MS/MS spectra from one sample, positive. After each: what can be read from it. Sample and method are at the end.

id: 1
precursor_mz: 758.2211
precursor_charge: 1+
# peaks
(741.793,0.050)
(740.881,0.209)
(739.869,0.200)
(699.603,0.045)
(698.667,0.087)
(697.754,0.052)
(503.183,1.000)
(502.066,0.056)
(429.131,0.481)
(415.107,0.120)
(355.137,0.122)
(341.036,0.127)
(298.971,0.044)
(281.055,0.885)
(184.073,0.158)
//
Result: Likely siloxane background ion. A better scan would help confirm this. tR 4705 s.

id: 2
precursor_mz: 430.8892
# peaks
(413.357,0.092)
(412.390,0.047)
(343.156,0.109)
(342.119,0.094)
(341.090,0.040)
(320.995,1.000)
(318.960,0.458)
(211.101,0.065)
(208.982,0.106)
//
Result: Likely inorganic or metal-containing ion. A better scan would help confirm this. tR 4726 s.

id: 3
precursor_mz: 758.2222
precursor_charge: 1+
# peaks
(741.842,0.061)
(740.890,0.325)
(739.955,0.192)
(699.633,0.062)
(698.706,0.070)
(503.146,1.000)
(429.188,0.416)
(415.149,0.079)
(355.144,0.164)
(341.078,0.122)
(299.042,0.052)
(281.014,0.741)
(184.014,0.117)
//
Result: Likely siloxane background ion. A better scan would help confirm this. tR 4814 s.

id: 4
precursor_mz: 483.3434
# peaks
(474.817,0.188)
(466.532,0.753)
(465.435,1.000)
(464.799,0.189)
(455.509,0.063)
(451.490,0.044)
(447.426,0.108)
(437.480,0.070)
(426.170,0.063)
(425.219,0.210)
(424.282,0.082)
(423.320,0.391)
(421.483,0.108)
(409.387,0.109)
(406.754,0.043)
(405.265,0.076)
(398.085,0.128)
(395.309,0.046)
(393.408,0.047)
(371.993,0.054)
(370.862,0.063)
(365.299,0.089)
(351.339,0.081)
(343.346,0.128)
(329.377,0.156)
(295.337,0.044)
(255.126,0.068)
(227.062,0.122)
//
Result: The ion is C29H48NaO4+. Another ion of the same compound would help confirm this. tR 4953 s.

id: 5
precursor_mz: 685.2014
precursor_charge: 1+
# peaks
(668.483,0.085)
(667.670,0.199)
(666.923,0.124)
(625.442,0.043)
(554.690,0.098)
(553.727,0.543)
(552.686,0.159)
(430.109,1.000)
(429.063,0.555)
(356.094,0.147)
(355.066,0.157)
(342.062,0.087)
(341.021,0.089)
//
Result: Likely siloxane background ion. A better scan would help confirm this. tR 4977 s.

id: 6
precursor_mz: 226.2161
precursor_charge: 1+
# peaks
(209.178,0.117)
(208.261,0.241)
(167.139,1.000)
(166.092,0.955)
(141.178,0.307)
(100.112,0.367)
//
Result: Tentative composition C14H28NO+. Another ion of the same compound would help confirm this. Some main peaks are unassigned, so the spectrum may be mixed. tR 5185 s.

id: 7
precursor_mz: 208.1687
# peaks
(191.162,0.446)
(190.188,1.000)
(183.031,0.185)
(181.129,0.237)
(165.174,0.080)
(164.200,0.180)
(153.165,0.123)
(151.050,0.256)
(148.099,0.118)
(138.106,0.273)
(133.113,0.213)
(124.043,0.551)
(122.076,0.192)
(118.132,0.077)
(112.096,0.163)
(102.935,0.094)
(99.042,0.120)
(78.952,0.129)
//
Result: Tentative composition C13H22NO+. A better scan would help confirm this. tR 5217 s.

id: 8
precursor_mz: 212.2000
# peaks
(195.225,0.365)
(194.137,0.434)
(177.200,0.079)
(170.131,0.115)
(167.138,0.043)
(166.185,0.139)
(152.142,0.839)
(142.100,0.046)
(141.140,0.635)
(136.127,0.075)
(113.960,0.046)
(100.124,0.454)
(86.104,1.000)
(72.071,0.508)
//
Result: Tentative composition C13H26NO+. A better scan would help confirm this. Some main peaks are unassigned, so the spectrum may be mixed. tR 5232 s.

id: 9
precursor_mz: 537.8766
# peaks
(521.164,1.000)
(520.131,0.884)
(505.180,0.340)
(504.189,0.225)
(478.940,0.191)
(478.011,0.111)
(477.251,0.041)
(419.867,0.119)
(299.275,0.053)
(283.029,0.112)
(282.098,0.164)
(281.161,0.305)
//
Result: Likely inorganic or metal-containing ion. A better scan would help confirm this. tR 5237 s.

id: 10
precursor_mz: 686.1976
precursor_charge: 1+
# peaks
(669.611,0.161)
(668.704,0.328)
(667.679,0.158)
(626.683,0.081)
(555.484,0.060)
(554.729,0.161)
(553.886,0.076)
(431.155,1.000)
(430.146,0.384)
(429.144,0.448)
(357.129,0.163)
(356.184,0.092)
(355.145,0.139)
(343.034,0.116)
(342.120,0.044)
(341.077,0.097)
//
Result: Likely siloxane background ion. A better scan would help confirm this. tR 5260 s.

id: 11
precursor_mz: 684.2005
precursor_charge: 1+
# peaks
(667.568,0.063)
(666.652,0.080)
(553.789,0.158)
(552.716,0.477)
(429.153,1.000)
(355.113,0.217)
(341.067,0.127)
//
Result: Likely siloxane background ion. A better scan would help confirm this. tR 5397 s.

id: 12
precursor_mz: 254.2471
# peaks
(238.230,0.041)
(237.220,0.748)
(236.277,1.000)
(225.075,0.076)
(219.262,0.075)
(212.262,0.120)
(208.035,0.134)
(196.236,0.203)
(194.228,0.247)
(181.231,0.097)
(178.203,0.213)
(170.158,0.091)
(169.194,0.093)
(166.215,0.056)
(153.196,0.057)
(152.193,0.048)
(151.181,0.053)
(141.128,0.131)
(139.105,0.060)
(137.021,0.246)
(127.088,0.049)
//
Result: Tentative composition C16H32NO+. Some main peaks are unassigned, so the spectrum may be mixed. tR 5407 s.

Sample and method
Source: Homo sapiens
MS platform: LTQ Orbitrap Velos
Study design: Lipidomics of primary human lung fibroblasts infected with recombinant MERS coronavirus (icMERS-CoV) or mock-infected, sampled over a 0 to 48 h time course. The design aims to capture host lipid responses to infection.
Run details: treatment: mock infection (control); method: lipidomics LC-MS/MS, HSST3 column, positive mode; material: primary lung fibroblasts; time: 24 h
Project: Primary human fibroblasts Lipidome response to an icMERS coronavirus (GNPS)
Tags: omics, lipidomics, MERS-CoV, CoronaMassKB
